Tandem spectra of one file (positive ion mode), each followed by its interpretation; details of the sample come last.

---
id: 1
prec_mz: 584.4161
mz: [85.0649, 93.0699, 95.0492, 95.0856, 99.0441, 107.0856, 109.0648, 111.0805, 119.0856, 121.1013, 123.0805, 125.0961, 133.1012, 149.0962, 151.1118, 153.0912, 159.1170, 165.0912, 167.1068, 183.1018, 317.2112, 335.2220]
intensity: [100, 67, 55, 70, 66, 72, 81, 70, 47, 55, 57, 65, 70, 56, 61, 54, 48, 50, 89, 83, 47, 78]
Ion C32H58NO8+, likely [M+NH4]+ of C32H54O8; structure open. Estimated probability 0.86. Observed at 10.6 min.
Fragment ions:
85.0649 = C5H9O+
93.0699 = C7H9+
95.0492 = C6H7O+
95.0856 = C7H11+
99.0441 = C5H7O2+
107.0856 = C8H11+
109.0648 = C7H9O+
111.0805 = C7H11O+
119.0856 = C9H11+
159.1170 = C12H15+
183.1018 = C10H15O3+
317.2112 = C20H29O3+
335.2220 = C20H31O4+

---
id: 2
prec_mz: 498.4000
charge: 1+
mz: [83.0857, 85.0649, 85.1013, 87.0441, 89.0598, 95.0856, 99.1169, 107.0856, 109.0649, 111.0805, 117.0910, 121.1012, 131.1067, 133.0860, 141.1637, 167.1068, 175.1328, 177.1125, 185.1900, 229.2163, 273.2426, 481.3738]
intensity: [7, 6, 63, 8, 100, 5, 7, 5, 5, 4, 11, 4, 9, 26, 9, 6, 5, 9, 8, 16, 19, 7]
[M+NH4]+ of C25H52O8; a weak lead is CCCCCCCCCCCOCCOCCOCCOCCOCCOCCOCCO or something close to it. Class: Organooxygen compounds. Estimated probability 0.50. Observed at 10.6 min.
Fragment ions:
83.0857 = C6H11+
85.0649 = C5H9O+
85.1013 = C6H13+
87.0441 = C4H7O2+
89.0598 = C4H9O2+
95.0856 = C7H11+
99.1169 = C7H15+
107.0856 = C8H11+
109.0649 = C7H9O+
111.0805 = C7H11O+
117.0910 = C6H13O2+
131.1067 = C7H15O2+
141.1637 = C10H21+
175.1328 = C9H19O3+
177.1125 = C8H17O4+
185.1900 = C12H25O+
229.2163 = C14H29O2+
273.2426 = C16H33O3+
481.3738 = C25H53O8+ (NH3 lost)

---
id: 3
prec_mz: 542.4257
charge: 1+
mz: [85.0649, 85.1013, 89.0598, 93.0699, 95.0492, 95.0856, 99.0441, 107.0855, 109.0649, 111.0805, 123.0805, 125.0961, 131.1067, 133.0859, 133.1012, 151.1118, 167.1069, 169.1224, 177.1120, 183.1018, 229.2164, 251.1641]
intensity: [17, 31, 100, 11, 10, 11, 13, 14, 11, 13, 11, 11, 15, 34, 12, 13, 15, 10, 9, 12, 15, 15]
Ion C27H60NO9+, likely [M+NH4]+ of C27H56O9; structure open. A better scan would help confirm this. Estimated probability 0.80. Observed at 10.6 min.
Fragment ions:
85.0649 = C5H9O+
85.1013 = C6H13+
89.0598 = C4H9O2+
93.0699 = C7H9+
95.0492 = C6H7O+
95.0856 = C7H11+
99.0441 = C5H7O2+
107.0855 = C8H11+
109.0649 = C7H9O+
111.0805 = C7H11O+
131.1067 = C7H15O2+
169.1224 = C10H17O2+
177.1120 = C8H17O4+
183.1018 = C10H15O3+
229.2164 = C14H29O2+
251.1641 = C15H23O3+
Structure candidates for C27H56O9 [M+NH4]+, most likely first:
CCCCCCCCCCCOCCOCCOCCOCCOCCOCCOCCOCCO: 37%
other: 63%

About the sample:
Source given for the study: environmental samples
Instrument: Q Exactive
Study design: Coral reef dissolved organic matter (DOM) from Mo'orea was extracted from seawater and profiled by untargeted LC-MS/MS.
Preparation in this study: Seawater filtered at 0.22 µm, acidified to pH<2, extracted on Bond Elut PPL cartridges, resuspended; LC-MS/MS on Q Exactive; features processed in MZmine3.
Material: seawater DOM (PPL extract)
Setting: coral reef, Mo'orea
Method: Q Exactive LC-MS/MS, PPL extract
Project: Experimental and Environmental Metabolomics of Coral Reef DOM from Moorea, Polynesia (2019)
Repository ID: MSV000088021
